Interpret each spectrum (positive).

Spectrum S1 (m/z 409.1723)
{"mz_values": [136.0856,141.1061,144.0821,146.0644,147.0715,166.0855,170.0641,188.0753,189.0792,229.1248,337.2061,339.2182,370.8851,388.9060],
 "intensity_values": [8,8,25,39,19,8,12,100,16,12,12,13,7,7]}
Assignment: Ion C23H25N2O5+, likely [M+H]+ of C23H24N2O5; structure open. Some main peaks are unassigned, so the spectrum may be mixed. It comes off at 2.3 min.

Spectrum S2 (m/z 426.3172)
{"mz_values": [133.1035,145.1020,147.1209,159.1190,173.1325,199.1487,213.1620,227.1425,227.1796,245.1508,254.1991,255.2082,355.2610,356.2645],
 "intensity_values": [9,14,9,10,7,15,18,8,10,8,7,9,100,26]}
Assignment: [M+NH4]+ of C24H40O5; probably cholic acid, CC(CCC(=O)O)C1CCC2C3C(O)CC4CC(O)CCC4(C)C3CC(O)C12C or a near isomer. Likely class: Steroids and steroid derivatives. A better scan would help confirm this. It comes off at 5.4 min.
Ranked candidates for C24H40O5 [M+NH4]+: 0.25 cholic acid, CC(CCC(=O)O)C1CCC2C3C(O)CC4CC(O)CCC4(C)C3CC(O)C12C; 0.09 avicholic acid, CC(CCC(=O)O)C1C(O)CC2C3C(O)CC4CC(O)CCC4(C)C3CCC21C; 0.04 CC(C(=O)O)C(C)C1CCC2C3C(O)CC4CC(O)CCC4(C)C3CC(O)C12C; 0.03 3alpha,12alpha,15alpha-Trihydroxy-5beta-cholan-24-oic Acid, CC(CCC(=O)O)C1CC(O)C2C3CCC4CC(O)CCC4(C)C3CC(O)C12C; 0.03 CC(CCC(=O)O)C1CCC2C3C(O)CC4CC(O)CCC4(C)C3C(O)CC12C; 0.56 not listed
Fragment ions: m/z 355.2610 C24H35O2+ loss of H9NO3; m/z 227.1796 C17H23+ loss of C7H21NO5; m/z 227.1425 C16H19O+ loss of C8H25NO4; m/z 199.1487 C15H19+; m/z 173.1325 C13H17+; m/z 145.1020 C11H13+

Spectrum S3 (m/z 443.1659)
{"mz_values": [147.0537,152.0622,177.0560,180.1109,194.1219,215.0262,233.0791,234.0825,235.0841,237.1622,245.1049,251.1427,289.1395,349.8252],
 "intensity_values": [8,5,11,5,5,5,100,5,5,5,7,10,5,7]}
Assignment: [2M+Na]+ of C11H14O4; best candidate, uncertain: 2-(2-Hydroxyethoxy)ethyl benzoate, O=C(OCCOCCO)c1ccccc1. Likely class: Benzene and substituted derivatives. Another ion of the same compound would help confirm this. It comes off at 4.0 min.
Fragment ions: m/z 289.1395 C15H22NaO4+ loss of C7H6O4; m/z 233.0791 C11H14NaO4+; m/z 177.0560 C10H9O3+

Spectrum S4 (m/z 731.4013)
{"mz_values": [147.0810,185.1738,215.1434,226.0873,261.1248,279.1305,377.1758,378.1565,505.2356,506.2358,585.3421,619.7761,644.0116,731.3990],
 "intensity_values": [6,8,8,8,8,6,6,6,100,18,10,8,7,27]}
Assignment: Ion C35H55N8O9+, likely [M+H]+ of C35H54N8O9; structure open. Likely class: Polypeptides. A better scan would help confirm this. It comes off at 3.8 min.
Fragment ions: m/z 505.2356 C18H33N8O9+; m/z 261.1248 C14H17N2O3+; m/z 226.0873 C14H12NO2+; m/z 215.1434 C15H19O+; m/z 147.0810 C10H11O+

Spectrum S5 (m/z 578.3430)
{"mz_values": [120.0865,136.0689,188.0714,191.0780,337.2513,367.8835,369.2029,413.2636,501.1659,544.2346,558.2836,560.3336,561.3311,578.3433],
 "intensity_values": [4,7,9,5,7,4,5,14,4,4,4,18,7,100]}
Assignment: [M+Na]+ of C33H49NO6; a weak lead is Phe-CA, CC(CCC(=O)NC(Cc1ccccc1)C(=O)O)C1CCC2C3C(O)CC4CC(O)CCC4(C)C3CC(O)C12C or something close to it. It comes off at 5.7 min.

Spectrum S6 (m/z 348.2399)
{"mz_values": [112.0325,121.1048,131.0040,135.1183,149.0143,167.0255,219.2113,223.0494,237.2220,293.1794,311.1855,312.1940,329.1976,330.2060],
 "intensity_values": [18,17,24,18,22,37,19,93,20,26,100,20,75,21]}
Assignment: Small ions: 135.1183 C10H15+. It comes off at 7.5 min.

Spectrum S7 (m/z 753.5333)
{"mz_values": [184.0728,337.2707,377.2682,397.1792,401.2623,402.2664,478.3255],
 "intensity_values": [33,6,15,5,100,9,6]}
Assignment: Tentative composition C38H78N2O10P+. It comes off at 7.8 min.
Fragment ions: m/z 337.2707 C16H37N2O5+; m/z 184.0728 C5H15NO4P+

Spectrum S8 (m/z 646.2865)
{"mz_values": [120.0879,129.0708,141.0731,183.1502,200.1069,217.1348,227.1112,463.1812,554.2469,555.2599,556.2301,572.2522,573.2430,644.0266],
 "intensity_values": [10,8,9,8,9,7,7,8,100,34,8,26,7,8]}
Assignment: Small ions: 129.0708 C10H9+. It comes off at 4.4 min.

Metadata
Sample origin: Mus musculus
MS platform: maXis 4G
Preparation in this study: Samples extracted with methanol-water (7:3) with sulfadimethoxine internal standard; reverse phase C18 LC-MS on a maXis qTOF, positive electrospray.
Extract: methanol-water (7:3)
Treatment: PLT bile acid gavage
Material: stomach
Study: Bile acids gavage experiment
